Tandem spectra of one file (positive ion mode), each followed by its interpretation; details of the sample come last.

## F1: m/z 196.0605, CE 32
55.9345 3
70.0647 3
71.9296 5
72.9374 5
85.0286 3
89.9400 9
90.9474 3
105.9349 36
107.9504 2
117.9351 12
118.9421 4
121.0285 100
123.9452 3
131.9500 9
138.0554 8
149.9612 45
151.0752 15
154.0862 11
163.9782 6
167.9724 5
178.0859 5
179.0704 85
Ion formula C9H10NO4+; adduct and structure open. Some main peaks are unassigned, so the spectrum may be mixed. The spectrum may be mixed. Retention 4.3 min.

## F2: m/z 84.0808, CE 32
56.0497 31 C3H6N+ (C2H4 lost)
71.9521 13
84.0809 100 C5H10N+ (precursor)
Ion formula C5H10N+; adduct and structure open. A better scan would help confirm this. Confidence 0.97. The spectrum may be mixed. Retention 4.4 min.
Possible structures for C5H11NO [M+H-H2O]+ (probability): N-Butylformamide, CCCCNC=O: 0.08 | Pentanamide, CCCCC(N)=O: 0.04 | N-Isobutylformamide, CC(C)CNC=O: 0.03 | Diethylformamide, CCN(C=O)CC: 0.03 | not listed: 0.82

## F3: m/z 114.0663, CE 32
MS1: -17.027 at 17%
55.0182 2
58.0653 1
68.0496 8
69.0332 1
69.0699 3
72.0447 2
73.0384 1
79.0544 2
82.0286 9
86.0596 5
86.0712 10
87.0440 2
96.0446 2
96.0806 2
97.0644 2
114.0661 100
Likely Creatinine, CN1CC(=O)NC1=N or a close isomer (C4H7N3O, [M+H]+). Retention 4.4 min.

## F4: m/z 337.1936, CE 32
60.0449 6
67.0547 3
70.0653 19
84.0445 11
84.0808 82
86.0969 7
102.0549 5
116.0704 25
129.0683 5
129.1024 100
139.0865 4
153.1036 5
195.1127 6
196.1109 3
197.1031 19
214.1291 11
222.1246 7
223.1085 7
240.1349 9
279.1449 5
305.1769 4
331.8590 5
Fragments with one fitting formula: 129.1024 C6H13N2O+, 116.0704 C5H10NO2+, 102.0549 C4H8NO2+, 86.0969 C5H12N+, 84.0808 C5H10N+, 84.0445 C4H6NO+, 70.0653 C4H8N+, 60.0449 C2H6NO+. Often a marker: 84.0808 (lysine or pipecolate immonium), 70.0653 (proline immonium); isomers are possible. The spectrum may be mixed. Retention 4.4 min.

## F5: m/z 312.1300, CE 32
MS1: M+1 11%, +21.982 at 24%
180.0881 100 C7H10N5O+ (C5H8O4 lost)
Ion C12H18N5O5+, likely [M+H]+ of C12H17N5O5; structure open. A better scan would help confirm this. Confidence 0.77. Retention 4.4 min.
Possible structures for C12H17N5O5 [M+H]+ (probability): N2,N2-Dimethylguanosine, CN(C)c1nc2c(ncn2C2OC(CO)C(O)C2O)c(=O)[nH]1: 0.19 | CCNc1nc2c(=O)[nH]cnc2n1C1OC(CO)C(O)C1O: 0.03 | not listed: 0.78

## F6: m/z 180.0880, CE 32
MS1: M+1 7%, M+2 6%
110.0349 3 C4H4N3O+ (C3H6N2 lost)
135.0305 1 C5H3N4O+ (C2H7N lost)
137.0824 2 C6H9N4+ (HNCO lost)
153.0404 1
162.0777 1 C7H8N5+ (H2O lost)
180.0881 100 C7H10N5O+ (precursor)
Tentatively CN(C)c1nc2nc[nH]c2c(=O)[nH]1 (C7H9N5O, [M+H]+). Confidence 0.63. Retention 4.4 min.
Possible structures for C7H9N5O [M+H]+ (probability): CN(C)c1nc2nc[nH]c2c(=O)[nH]1: 0.63 | 6-(dimethylamino)-3,7-dihydropurin-2-one, CN(C)c1nc(=O)[nH]c2nc[nH]c12: 0.04 | not listed: 0.33

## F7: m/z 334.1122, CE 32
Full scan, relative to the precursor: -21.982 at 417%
202.0701 100 C7H9N5NaO+ (C5H8O4 lost)
334.1121 53 C12H17N5NaO5+ (precursor)
Ion formula probably C12H17N5NaO5+. A better scan would help confirm this. Confidence 0.75. Retention 4.4 min.
Possible structures for C12H17N5O5 [M+Na]+ (probability): N2,N2-Dimethylguanosine, CN(C)c1nc2c(ncn2C2OC(CO)C(O)C2O)c(=O)[nH]1: 0.25 | CCNc1nc2c(ncn2C2OC(CO)C(O)C2O)c(=O)[nH]1: 0.03 | not listed: 0.72

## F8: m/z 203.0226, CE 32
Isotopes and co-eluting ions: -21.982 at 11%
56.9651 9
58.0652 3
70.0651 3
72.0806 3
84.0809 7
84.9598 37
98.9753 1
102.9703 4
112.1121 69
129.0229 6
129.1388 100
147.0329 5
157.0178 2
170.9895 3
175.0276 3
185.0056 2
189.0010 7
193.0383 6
Likely calcium adduct ion: CaC6H11O5+. A better scan would help confirm this. Confidence 0.86. Retention 4.4 min.

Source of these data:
Species: Homo sapiens
Instrument: Thermo Q Exactive HF-X Orbitrap
Birth outcome: Live birth
Clinical group: normal semen quality
Material: seminal plasma
Run details: seminal quality: NSQ
Title: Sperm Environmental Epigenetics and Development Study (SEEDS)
